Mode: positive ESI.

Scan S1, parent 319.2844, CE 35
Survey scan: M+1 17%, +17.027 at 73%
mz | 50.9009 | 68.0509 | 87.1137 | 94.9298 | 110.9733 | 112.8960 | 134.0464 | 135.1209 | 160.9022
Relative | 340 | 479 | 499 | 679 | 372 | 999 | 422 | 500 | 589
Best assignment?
Tentative composition C18H39O4+. Another ion of the same compound would help confirm this. Some main peaks are unassigned, so the spectrum may be mixed. Retention time: 873 s.

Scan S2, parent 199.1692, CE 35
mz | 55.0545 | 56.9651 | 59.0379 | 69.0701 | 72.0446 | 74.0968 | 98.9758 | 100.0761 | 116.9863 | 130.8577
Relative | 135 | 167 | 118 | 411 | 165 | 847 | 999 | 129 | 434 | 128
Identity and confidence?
Tentative composition C12H23O2+. Some main peaks are unassigned, so the spectrum may be mixed. The spectrum may be mixed. Retention time: 873 s.

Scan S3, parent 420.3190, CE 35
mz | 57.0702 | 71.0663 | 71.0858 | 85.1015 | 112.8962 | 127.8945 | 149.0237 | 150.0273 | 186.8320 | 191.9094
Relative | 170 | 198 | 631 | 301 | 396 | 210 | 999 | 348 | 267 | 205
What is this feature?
[M+H]+ of C26H42O4; a weak lead is Diisononyl phthalate, CC(C)CCCCCCOC(=O)c1ccccc1C(=O)OCCCCCCC(C)C or something close to it. The selected precursor is its M+1 isotope peak. (p = 0.54). Retention time: 874 s.

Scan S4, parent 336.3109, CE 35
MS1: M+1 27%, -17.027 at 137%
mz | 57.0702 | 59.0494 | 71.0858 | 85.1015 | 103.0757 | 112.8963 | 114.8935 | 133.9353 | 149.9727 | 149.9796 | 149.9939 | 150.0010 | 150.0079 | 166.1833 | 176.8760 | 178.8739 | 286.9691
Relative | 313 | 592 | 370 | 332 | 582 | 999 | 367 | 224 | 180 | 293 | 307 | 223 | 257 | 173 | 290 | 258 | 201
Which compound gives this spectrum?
C18H42NO4+; most likely C18H38O4 as [M+NH4]+. No structure assigned. Some main peaks are unassigned, so the spectrum may be mixed. Retention time: 874 s.

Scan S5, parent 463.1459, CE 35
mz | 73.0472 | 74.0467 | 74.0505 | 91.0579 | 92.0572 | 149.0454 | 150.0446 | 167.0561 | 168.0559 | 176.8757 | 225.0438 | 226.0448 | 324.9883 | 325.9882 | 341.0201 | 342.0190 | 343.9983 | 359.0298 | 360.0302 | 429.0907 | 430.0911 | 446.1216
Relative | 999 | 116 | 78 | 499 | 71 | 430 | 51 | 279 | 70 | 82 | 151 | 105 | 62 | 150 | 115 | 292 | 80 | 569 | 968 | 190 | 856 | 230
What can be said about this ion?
Reads as siloxane background ion. (p = 0.95). Retention time: 874 s.

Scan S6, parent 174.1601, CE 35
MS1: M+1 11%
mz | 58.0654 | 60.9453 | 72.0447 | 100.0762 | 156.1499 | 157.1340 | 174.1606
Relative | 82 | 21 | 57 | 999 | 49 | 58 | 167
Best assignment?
Tentatively N-[3-(3-aminopropylamino)propyl]acetamide, CC(=O)NCCCNCCCN (C8H19N3O, [M+H]+). Likely class: Carboxylic acids and derivatives. (p = 0.52). Retention time: 874 s.
Structure candidates for C8H19N3O [M+H]+, most likely first: N-[3-(3-aminopropylamino)propyl]acetamide, CC(=O)NCCCNCCCN 0.52; other 0.48

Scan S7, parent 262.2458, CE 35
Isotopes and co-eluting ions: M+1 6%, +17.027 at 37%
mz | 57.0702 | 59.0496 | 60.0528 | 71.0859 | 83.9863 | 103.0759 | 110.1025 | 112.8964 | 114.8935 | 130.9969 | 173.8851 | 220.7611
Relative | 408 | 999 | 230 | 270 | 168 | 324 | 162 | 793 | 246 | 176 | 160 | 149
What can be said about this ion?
The ion is C15H33O3+. The selected precursor is its M+1 isotope peak. Retention time: 875 s.

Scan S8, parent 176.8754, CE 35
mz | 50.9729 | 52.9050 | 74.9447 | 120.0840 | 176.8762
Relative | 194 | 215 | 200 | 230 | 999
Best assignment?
Reads as inorganic or metal-containing ion. (p = 0.65). Retention time: 875 s.

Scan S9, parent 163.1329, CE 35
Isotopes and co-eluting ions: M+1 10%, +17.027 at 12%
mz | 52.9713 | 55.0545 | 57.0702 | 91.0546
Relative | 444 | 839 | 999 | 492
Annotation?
C8H19O3+; most likely C8H18O3 as [M+H]+. No structure assigned. (p = 0.83). Retention time: 875 s.
Structure candidates for C8H18O3 [M+H]+, most likely first: CC(O)CCOCCC(C)O 0.35; 2-hydroperoxyoctan-1-ol, CCCCCCC(CO)OO 0.06; other 0.59

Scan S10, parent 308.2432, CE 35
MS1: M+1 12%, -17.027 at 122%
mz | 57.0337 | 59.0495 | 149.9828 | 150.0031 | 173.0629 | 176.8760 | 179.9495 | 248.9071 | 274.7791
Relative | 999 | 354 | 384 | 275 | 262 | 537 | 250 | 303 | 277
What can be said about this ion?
Tentative composition C15H34NO5+. Another ion of the same compound would help confirm this. Some main peaks are unassigned, so the spectrum may be mixed. Retention time: 875 s.

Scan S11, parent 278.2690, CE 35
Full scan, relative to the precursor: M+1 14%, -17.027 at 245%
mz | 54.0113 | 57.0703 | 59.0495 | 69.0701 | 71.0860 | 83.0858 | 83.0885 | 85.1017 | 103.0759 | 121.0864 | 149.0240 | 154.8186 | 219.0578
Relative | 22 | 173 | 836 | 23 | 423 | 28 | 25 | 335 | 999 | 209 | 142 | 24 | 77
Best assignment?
[M+NH4]+ of C15H32O3; a weak lead is 1-[2-(2-methoxyethoxy)ethoxy]decane, CCCCCCCCCCOCCOCCOC or something close to it. Likely class: Organooxygen compounds. (p = 0.52). Retention time: 876 s.
Structure candidates for C15H32O3 [M+NH4]+, most likely first: 1-[2-(2-methoxyethoxy)ethoxy]decane, CCCCCCCCCCOCCOCCOC 0.52; 2-(1-decoxypropan-2-yloxy)ethanol, CCCCCCCCCCOCC(C)OCCO 0.04; other 0.44

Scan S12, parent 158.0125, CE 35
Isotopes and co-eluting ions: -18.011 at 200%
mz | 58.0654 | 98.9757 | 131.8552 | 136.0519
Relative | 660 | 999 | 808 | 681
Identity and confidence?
Reads as inorganic or metal-containing ion. This scan alone may not settle the call. (p = 0.78). Retention time: 876 s.

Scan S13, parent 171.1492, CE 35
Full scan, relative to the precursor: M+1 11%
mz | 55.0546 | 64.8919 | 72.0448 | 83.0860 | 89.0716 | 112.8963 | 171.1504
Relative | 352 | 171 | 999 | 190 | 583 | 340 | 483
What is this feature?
Tentatively 3-Cyclohexyl-1,1-dimethylurea, CN(C)C(=O)NC1CCCCC1 (C9H18N2O, [M+H]+). (p = 0.60). Retention time: 877 s.
Structure candidates for C9H18N2O [M+H]+, most likely first: 3-Cyclohexyl-1,1-dimethylurea, CN(C)C(=O)NC1CCCCC1 0.60; N,N,4,4,6-pentamethyl-5,6-dihydro-1,3-oxazin-2-amine, CC1CC(C)(C)N=C(N(C)C)O1 0.05; other 0.35

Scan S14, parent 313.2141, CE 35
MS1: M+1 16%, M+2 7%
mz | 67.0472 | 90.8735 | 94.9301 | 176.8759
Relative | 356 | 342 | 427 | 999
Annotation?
The ion is C16H34KO3+. Another ion of the same compound would help confirm this. Some main peaks are unassigned, so the spectrum may be mixed. Retention time: 877 s.

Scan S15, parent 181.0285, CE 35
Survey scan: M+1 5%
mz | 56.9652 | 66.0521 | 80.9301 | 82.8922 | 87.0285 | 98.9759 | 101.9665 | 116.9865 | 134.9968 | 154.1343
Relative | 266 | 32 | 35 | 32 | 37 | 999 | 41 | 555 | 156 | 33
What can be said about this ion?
Reads as inorganic or metal-containing ion. (p = 0.80). Retention time: 877 s.

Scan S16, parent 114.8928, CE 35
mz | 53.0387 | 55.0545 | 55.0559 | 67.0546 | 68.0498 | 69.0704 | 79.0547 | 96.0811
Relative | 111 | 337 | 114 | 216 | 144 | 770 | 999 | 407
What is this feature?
No annotation. The spectrum may be mixed. Retention time: 877 s.

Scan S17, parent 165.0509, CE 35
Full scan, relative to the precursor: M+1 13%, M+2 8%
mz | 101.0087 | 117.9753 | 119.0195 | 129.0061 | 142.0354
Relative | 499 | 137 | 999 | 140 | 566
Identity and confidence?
Likely magnesium adduct ion: MgC6H9N2O2+. (p = 0.65). Retention time: 877 s.

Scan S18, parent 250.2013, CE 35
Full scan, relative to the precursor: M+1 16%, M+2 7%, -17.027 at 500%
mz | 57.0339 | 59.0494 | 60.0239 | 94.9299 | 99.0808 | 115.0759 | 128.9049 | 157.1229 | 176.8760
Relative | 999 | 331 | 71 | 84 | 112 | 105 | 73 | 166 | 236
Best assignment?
Tentative composition C12H28NO4+. (p = 0.67). Retention time: 877 s.
Structure candidates for C12H24O4 [M+NH4]+, most likely first: C=CCOCC(C)OCC(C)OCC(C)O 0.31; 2-[2-(2-prop-2-enoxypropoxy)propoxy]propan-1-ol, C=CCOC(C)COC(C)COC(C)CO 0.05; other 0.64

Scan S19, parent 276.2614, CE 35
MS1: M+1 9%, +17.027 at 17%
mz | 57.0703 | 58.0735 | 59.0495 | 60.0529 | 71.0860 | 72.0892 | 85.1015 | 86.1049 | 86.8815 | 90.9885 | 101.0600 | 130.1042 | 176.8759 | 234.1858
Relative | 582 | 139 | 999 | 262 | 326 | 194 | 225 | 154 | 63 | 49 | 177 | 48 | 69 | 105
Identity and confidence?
C16H35O3+; most likely C16H34O3 as [M+H]+. No structure assigned. The selected precursor is its M+1 isotope peak. (p = 0.92). Retention time: 878 s.

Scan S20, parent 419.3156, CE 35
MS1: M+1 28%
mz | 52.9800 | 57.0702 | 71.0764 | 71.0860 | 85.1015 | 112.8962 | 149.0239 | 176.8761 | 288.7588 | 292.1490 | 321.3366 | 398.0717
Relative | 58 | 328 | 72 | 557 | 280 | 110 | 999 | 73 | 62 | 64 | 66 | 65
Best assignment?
Formula candidates: C26H43O4+ (57% of fragment height). The first would be C26H42O4 as [M+H]+. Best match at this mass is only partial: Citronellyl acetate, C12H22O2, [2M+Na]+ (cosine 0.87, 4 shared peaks). Retention time: 878 s.

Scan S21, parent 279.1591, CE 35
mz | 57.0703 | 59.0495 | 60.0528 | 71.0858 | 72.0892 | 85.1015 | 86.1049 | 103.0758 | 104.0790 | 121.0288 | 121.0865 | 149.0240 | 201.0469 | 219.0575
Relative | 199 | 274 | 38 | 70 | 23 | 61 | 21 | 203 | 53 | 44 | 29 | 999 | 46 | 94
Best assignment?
C16H23O4+; most likely C16H22O4 as [M+H]+. No structure assigned. (p = 0.87) The spectrum may be mixed. Retention time: 878 s.
Structure candidates for C16H22O4 [M+H]+, most likely first: Dibutyl phthalate, CCCCOC(=O)c1ccccc1C(=O)OCCCC 0.30; Octyl hydrogen phthalate, CCCCCCCCOC(=O)c1ccccc1C(=O)O 0.08; Diisobutyl phthalate, CC(C)COC(=O)c1ccccc1C(=O)OCC(C)C 0.07; other 0.55

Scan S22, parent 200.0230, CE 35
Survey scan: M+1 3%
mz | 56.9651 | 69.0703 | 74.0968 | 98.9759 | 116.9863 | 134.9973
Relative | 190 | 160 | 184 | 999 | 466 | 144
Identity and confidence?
Reads as inorganic or metal-containing ion. (p = 0.80). Retention time: 878 s.

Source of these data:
Organism: Vibrio cholerae
Acquired on: Thermo Fusion Orbitrap
Strain: N16961 background
Material: bacterial cells
Method: hilic pos
Sample: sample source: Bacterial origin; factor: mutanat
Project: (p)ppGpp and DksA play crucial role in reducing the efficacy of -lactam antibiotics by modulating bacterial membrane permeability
